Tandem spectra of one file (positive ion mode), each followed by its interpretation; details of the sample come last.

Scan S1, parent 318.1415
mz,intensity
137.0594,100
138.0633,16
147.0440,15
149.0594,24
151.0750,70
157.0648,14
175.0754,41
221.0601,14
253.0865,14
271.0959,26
Ion C18H21O5+, likely [M+H]+ of C18H20O5; structure open. The selected precursor is its M+1 isotope peak. Retention 470 s.

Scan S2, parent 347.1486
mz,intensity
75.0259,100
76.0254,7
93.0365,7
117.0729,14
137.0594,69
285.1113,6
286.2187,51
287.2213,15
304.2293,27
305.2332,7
Ion formula probably C19H23O6+. Much of the strong signal is not assigned to this ion. Retention 438 s.

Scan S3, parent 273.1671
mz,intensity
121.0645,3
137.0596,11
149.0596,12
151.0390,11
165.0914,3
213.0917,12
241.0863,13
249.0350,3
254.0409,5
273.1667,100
Unknown. Retention 471 s.

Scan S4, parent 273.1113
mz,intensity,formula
105.0696,13,C8H9+
123.0439,39,C7H7O2+
133.0647,53,C9H9O+
137.0596,100,C8H9O2+
149.0592,27,C9H9O2+
151.0749,8,C9H11O2+
165.0908,54,C10H13O2+
181.0650,13,C13H9O+
213.0914,15,C14H13O2+
241.0844,27,
Ion formula probably C16H17O4+. Retention 442 s.

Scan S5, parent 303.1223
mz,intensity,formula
69.0699,15,C5H9+
107.0491,10,C7H7O+
111.1166,14,
137.0596,100,C8H9O2+
149.0592,17,C9H9O2+
153.0542,9,C8H9O3+
213.0909,9,C14H13O2+
218.0102,9,
241.0869,10,
286.2198,9,
Ion C17H19O5+, likely [M+H]+ of C17H18O5; structure open. Retention 471 s.

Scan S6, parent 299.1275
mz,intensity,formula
85.0283,12,C4H5O2+
107.0491,86,C7H7O+
123.0441,38,C7H7O2+
131.0852,27,C10H11+
133.0645,100,C9H9O+
137.0597,25,C8H9O2+
149.0601,12,C9H9O2+
151.0754,35,C9H11O2+
159.0804,39,C11H11O+
175.0754,38,C11H11O2+
[M+H]+ of C18H18O4; best candidate, uncertain: Enterolactone, O=C1OCC(Cc2cccc(O)c2)C1Cc1cccc(O)c1. Likely class: Furanoid lignans. Retention 469 s.
Possible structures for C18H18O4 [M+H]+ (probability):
- 0.50 Enterolactone, O=C1OCC(Cc2cccc(O)c2)C1Cc1cccc(O)c1
- 0.50 other

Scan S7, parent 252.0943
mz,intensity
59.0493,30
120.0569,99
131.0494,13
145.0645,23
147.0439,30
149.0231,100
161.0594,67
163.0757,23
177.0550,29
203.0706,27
Ion C13H15O5+, likely [M+H]+ of C13H14O5; structure open. The selected precursor is its M+1 isotope peak. Retention 450 s.

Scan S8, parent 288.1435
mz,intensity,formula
69.0697,9,C5H9+
107.0488,12,C7H7O+
119.0854,26,C9H11+
161.0594,76,C10H9O2+
161.0957,18,C11H13O+
163.0751,9,C10H11O2+
179.0704,13,C10H11O3+
189.0907,100,C12H13O2+
190.0941,7,
207.1013,75,C12H15O3+
Ion C13H22NO6+, likely [M+NH4]+ of C13H18O6; structure open. Retention 475 s.

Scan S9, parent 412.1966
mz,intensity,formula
137.0595,100,C8H9O2+
161.0594,47,C10H9O2+
162.0670,13,C10H10O2+•
187.0750,18,C12H11O2+
205.0859,15,C12H13O3+
217.0860,14,C13H13O3+
279.0995,17,
285.1114,41,C17H17O4+
297.1115,43,C18H17O4+
327.1227,15,C19H19O5+
Ion formula probably C20H30NO8+. Another ion of the same compound would help confirm this. Retention 437 s.

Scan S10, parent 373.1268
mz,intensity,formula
73.0466,7,
137.0596,100,C8H9O2+
151.0388,21,C8H7O3+
175.0758,24,C11H11O2+
193.0860,9,C11H13O3+
219.0649,11,C12H11O4+
284.1053,11,
285.1107,8,C17H17O4+
312.0971,7,
373.1241,21,precursor
Ion C18H22NaO7+, likely [M+Na]+ of C18H22O7; structure open. Another ion of the same compound would help confirm this. Retention 462 s.

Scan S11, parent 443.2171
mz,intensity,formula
137.0598,69,C8H9O2+
151.0390,20,C8H7O3+
179.0699,35,C10H11O3+
201.0543,68,C12H9O3+
213.0549,8,C13H9O3+
305.0807,81,
306.0840,8,
307.0942,7,
325.1068,12,C19H17O5+
337.1058,100,
Ion formula probably C24H31N2O6+. Retention 477 s.

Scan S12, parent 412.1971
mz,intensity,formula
137.0596,100,C8H9O2+
161.0595,40,C10H9O2+
163.0753,13,C10H11O2+
175.0746,14,C11H11O2+
187.0752,22,C12H11O2+
217.0858,13,C13H13O3+
285.1118,35,C17H17O4+
297.1121,39,C18H17O4+
311.1272,17,C19H19O4+
315.1221,12,C18H19O5+
Ion formula probably C20H30NO8+. A better scan would help confirm this. Retention 458 s.

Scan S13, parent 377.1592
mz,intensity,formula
137.0595,100,C8H9O2+
138.0629,16,
151.0750,14,C9H11O2+
161.0596,53,C10H9O2+
175.0755,13,C11H11O2+
187.0757,15,C12H11O2+
265.0860,23,C17H13O3+
267.1007,7,C17H15O3+
285.1126,26,C17H17O4+
297.1122,28,C18H17O4+
Ion C20H25O7+, likely [M+H]+ of C20H24O7; structure open. Retention 459 s.

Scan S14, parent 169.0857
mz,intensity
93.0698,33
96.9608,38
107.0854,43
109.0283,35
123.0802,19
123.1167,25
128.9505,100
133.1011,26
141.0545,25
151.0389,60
Ion C9H13O3+, likely [M+H]+ of C9H12O3; structure open. Much of the strong signal is not assigned to this ion. Retention 439 s.

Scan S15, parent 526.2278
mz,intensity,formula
137.0596,79,C8H9O2+
149.0594,20,C9H9O2+
151.0751,100,C9H11O2+
175.0751,59,C11H11O2+
241.0849,8,C15H13O3+
271.0959,39,C16H15O4+
273.1118,38,C16H17O4+
281.1162,9,C18H17O3+
299.1272,83,C18H19O4+
317.1377,61,C18H21O5+
Tentatively 4,7'-Epoxy-3'-methoxy-4',5,9,9'-lignanetetrol 9'-glucoside, COc1cc(C2Oc3c(O)cc(CCCO)cc3C2COC2OC(CO)C(O)C(O)C2O)ccc1O or a related isomer (C25H32O11, [M+NH4]+). Likely class: 2-arylbenzofuran flavonoids. Retention 467 s.
Possible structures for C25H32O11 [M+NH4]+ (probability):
- 0.28 4,7'-Epoxy-3'-methoxy-4',5,9,9'-lignanetetrol 9'-glucoside, COc1cc(C2Oc3c(O)cc(CCCO)cc3C2COC2OC(CO)C(O)C(O)C2O)ccc1O
- 0.04 Massonianoside D, COc1cc(C2Oc3c(O)cc(CCCO)cc3C2CO)ccc1OC1OC(CO)C(O)C(O)C1O
- 0.68 other

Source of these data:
Organisms in the study include: Aspergillaceae sp., Meruliaceae sp.
MS platform: Q Exactive Plus
Preparation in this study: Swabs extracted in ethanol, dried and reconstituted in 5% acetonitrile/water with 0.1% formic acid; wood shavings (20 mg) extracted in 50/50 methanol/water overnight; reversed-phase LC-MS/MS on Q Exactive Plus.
Extract: 50/50 methanol/water
Material: unwetted wood shavings
Project: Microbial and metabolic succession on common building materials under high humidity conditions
